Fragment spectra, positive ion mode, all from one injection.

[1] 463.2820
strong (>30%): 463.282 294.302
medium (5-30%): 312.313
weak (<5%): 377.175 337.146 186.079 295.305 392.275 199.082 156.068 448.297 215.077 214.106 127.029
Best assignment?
Ion formula probably C23H44O7P+. This ion alone may not settle the call. RT = 411 s

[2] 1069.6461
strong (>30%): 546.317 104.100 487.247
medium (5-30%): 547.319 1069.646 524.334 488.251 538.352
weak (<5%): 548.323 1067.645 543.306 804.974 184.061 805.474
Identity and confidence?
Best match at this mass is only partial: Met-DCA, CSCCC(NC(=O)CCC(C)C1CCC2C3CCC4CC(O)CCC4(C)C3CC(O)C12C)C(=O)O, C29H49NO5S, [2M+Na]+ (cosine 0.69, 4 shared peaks). RT = 409 s

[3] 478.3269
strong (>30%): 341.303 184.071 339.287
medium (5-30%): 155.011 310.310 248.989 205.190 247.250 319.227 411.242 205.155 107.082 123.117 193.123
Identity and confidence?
Ion formula probably C24H49NO6P+. This ion alone may not settle the call. RT = 431 s.
Annotated peaks: 123.117: C9H15+ | 184.071: C5H15NO4P+ | 193.123: C12H17O2+ | 310.310: C20H40NO+ | 339.287: C21H39O3+ | 341.303: C21H41O3+

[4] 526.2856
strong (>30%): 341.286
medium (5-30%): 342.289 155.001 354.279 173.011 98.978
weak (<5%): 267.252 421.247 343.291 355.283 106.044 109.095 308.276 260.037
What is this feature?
Ion formula probably C27H45NO7P+. This scan alone may not settle the call. RT = 390 s

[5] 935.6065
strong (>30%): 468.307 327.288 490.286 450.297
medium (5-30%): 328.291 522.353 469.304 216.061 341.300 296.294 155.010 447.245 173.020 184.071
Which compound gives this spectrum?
Ion formula probably C44H93N2O14P2+. This ion alone may not settle the call. RT = 379 s.
Annotated peaks: 184.071: C5H15NO4P+ | 216.061: C5H15NO6P+ | 296.294: C19H38NO+ | 341.300: C21H41O3+ | 522.353: C26H53NO7P+

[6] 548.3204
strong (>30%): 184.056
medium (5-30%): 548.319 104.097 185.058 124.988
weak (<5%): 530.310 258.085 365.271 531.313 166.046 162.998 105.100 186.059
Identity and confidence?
Formula candidates: C30H46NO8+ (79% of fragment height). If right, neutral C30H45NO8, [M+H]+. RT = 387 s

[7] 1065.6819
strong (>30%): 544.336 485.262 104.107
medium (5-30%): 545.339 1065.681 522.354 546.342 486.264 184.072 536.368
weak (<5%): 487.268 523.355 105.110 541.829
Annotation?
Ion formula C52H104N2NaO14P2+; adduct and structure open. Some main peaks are unassigned, so the spectrum may be mixed. RT = 372 s

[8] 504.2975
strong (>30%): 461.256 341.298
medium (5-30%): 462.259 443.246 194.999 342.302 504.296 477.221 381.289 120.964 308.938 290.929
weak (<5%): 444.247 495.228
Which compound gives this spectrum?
Ion formula probably C28H42NO7+. This spectrum alone may not be enough to confirm it. RT = 403 s

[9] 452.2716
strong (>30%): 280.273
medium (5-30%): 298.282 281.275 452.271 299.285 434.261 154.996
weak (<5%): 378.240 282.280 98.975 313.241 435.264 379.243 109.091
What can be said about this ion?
Ion formula probably C21H43NO7P+. This scan alone may not settle the call. RT = 387 s.
Annotated peaks: 378.240: C18H37NO5P+ | 434.261: C21H41NO6P+ | 452.271: precursor

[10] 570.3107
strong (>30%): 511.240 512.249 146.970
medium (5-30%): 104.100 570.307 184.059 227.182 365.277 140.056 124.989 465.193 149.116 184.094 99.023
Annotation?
Neutral losses: C3H9N to 511.240. By mass alone: 149.116 C7H17O3+. RT = 389 s

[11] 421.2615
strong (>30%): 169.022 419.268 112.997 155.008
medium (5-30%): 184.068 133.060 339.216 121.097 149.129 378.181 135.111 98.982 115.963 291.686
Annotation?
By mass alone: 169.022 C6H5N2O4+, 135.111 C5H15N2O2+. RT = 430 s

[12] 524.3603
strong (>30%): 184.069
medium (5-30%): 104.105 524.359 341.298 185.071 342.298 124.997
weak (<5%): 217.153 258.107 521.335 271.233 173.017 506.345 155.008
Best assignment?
Ion formula probably C26H53NO7P+. The selected precursor is its M+2 isotope peak. RT = 432 s

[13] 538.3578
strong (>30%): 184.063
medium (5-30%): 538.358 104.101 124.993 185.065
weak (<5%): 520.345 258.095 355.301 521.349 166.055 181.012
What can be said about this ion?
Formula candidates: C30H52NO5S+ (82% of fragment height). RT = 436 s

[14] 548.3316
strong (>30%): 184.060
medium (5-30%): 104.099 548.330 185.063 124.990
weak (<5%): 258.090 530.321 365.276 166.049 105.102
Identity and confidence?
Ion formula probably C24H51O13+. The selected precursor is its M+1 isotope peak. RT = 388 s

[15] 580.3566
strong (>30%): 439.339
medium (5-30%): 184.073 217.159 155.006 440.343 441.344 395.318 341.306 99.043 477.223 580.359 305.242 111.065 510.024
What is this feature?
Ion formula C28H55NO9P+; adduct and structure open. This scan alone may not settle the call. RT = 443 s.
Annotated peaks: 99.043: C5H7O2+ | 217.159: C15H21O+ | 341.306: C21H41O3+ | 439.339: C26H47O5+ | 580.359: precursor

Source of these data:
Species: Homo sapiens
Acquired on: maXis
This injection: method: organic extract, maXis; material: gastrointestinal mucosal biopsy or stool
Dataset: Human dataset
